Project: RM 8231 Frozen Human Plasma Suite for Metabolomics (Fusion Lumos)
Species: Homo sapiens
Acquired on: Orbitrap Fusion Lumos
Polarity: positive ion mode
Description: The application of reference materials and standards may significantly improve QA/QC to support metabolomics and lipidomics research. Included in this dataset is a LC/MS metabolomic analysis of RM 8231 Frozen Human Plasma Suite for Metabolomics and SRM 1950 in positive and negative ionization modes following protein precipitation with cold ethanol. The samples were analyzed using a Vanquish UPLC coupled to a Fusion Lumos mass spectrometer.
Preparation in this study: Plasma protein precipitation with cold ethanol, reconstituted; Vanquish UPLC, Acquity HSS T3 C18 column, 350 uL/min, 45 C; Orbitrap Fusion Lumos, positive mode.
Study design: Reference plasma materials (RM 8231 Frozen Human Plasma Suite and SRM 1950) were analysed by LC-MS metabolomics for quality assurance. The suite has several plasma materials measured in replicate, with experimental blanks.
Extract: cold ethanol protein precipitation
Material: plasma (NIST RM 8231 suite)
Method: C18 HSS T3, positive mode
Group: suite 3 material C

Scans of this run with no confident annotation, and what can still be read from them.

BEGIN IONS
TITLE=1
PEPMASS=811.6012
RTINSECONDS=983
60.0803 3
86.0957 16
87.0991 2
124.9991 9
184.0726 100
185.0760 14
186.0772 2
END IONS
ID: Likely the lipid PC 38:4 (C46H84NO8P, [M+H]+). What was isolated is the M+1 isotope of that ion.

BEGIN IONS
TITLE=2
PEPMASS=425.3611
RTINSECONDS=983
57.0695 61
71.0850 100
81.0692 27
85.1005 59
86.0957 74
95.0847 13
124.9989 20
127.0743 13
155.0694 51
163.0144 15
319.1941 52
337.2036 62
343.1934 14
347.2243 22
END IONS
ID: Fragments with one fitting formula: 155.0694 C8H11O3+, 127.0743 C7H11O2+, 95.0847 C7H11+, 86.0957 C5H12N+, 85.1005 C6H13+, 81.0692 C6H9+, 71.0850 C5H11+, 57.0695 C4H9+.

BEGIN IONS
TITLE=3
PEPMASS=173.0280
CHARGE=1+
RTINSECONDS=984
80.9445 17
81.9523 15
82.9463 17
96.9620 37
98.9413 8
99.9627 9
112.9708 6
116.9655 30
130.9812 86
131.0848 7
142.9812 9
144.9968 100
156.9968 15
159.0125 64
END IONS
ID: Likely inorganic or metal-containing ion. This scan alone may not settle the call.

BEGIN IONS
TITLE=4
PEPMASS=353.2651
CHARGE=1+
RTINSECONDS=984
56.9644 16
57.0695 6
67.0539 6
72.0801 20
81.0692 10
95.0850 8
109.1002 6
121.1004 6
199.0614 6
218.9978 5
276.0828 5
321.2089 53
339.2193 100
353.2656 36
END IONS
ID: Ion formula probably C19H38NaO4+. This scan alone may not settle the call. Some main peaks are unassigned, so the spectrum may be mixed.

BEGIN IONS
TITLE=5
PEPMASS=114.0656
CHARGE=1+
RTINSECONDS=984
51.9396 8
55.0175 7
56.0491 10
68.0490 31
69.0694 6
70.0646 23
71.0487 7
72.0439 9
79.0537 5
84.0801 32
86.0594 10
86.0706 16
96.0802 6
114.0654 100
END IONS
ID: Ion C4H8N3O+, likely [M+H]+ of C4H7N3O; structure open.

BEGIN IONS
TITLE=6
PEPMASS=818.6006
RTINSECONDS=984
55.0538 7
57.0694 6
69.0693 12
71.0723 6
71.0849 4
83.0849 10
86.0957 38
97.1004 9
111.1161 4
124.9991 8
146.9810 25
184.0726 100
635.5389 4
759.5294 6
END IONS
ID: Fragments with one fitting formula: 97.1004 C7H13+, 86.0957 C5H12N+, 83.0849 C6H11+, 69.0693 C5H9+, 57.0694 C4H9+, 55.0538 C4H7+.

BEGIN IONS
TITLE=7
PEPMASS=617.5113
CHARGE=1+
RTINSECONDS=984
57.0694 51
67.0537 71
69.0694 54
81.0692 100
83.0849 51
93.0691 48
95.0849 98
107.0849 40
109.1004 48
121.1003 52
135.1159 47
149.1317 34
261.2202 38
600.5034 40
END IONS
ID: Ion C39H69O5+, likely [M+H]+ of C39H68O5; structure open. This scan alone may not settle the call.
Peak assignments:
- 57.0694 C4H9+
- 67.0537 C5H7+
- 69.0694 C5H9+
- 81.0692 C6H9+
- 83.0849 C6H11+
- 93.0691 C7H9+
- 95.0849 C7H11+
- 107.0849 C8H11+
- 109.1004 C8H13+
- 121.1003 C9H13+
- 135.1159 C10H15+
- 149.1317 C11H17+
- 261.2202 C18H29O+

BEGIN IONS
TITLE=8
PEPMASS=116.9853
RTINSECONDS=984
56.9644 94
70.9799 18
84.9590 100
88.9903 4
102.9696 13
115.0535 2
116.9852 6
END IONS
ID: Likely inorganic or metal-containing ion.
